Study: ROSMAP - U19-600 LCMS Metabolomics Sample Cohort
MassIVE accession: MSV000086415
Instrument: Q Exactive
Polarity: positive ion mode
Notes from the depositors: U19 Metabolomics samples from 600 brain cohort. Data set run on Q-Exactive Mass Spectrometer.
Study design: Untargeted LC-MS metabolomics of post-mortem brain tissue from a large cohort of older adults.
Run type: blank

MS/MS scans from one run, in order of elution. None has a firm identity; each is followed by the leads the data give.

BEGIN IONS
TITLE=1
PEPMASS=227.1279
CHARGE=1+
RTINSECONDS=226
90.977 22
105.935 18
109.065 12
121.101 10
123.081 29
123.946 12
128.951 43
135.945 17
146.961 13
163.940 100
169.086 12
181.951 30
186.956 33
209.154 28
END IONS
Ion formula probably C12H19O4+. This scan alone may not settle the call. Much of the strong signal is not assigned to this ion.

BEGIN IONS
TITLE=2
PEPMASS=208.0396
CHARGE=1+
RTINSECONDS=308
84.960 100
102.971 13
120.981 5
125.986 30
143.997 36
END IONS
Reads as calcium adduct ion (CaC7H10N3O2+). Confidence 0.80.

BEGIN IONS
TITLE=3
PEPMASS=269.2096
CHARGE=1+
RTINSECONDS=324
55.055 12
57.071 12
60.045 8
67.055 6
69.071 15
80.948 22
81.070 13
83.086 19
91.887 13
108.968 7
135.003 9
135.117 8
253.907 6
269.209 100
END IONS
No formula scored well. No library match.

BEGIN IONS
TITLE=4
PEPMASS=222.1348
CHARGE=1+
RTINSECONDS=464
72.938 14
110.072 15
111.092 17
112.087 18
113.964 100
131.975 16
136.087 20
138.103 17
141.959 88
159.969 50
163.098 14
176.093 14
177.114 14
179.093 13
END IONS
Losses from the precursor: CH3NO to 177.114, C2H6O to 176.093. No formula scored well. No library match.

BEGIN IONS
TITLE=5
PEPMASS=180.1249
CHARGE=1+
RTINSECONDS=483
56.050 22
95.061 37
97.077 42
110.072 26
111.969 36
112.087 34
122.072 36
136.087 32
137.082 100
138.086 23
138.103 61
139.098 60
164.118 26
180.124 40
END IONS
Ion formula probably C8H14N5+. Confidence 0.58.
Peak assignments: 56.050 C3H6N+; 95.061 C5H7N2+ loss of C3H7N3; 97.077 C5H9N2+ loss of C3H5N3; 110.072 C5H8N3+ loss of C3H6N2; 112.087 C5H10N3+ loss of C3H4N2; 122.072 C6H8N3+ loss of C2H6N2; 136.087 C7H10N3+ loss of CH4N2; 137.082 C6H9N4+ loss of C2H5N; 138.103 C7H12N3+ loss of CH2N2; 139.098 C6H11N4+ loss of C2H3N; 180.124 C8H14N5+ (precursor)

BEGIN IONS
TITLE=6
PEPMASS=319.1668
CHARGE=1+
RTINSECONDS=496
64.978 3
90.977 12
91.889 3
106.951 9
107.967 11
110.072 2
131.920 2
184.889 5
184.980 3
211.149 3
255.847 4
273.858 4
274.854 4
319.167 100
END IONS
No formula scored well. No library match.

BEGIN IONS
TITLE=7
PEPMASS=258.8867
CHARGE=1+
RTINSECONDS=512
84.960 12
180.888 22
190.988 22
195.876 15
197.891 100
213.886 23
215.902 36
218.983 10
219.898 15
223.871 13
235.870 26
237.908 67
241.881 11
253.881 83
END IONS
Reads as inorganic or metal-containing ion. Confidence 0.80.

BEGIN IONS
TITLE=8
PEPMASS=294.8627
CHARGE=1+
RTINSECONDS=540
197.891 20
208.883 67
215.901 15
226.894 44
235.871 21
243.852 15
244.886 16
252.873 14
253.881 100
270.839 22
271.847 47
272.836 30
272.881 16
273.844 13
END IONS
Reads as inorganic or metal-containing ion. Confidence 0.80.

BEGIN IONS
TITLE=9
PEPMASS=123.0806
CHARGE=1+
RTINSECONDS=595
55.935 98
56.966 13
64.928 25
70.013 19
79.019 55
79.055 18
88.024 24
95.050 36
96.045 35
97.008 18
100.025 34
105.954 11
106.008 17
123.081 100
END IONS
C8H11O+; most likely C8H10O as [M+H]+. No structure assigned.
